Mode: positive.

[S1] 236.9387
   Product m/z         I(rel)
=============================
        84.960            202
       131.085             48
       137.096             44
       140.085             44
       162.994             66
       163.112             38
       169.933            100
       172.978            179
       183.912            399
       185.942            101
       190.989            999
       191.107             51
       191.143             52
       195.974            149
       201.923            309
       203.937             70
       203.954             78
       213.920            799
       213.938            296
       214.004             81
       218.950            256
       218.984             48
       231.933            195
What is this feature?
Likely inorganic or metal-containing ion. Confidence 0.80. Observed at 0.5 min.

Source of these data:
Source given for the study: environmental samples
Instrument: Q Exactive
Preparation in this study: Seawater dissolved organic matter extracted by solid phase extraction on PPL cartridges; analysed by LC-MS/MS on a Q Exactive.
Study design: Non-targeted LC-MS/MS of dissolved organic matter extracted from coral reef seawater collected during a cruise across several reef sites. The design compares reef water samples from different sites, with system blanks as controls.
Material: coral reef seawater dissolved organic matter
Setting: coral reef
Extract: PPL solid phase extraction
Data set: Coral Reef DOM - HRAMP
Repository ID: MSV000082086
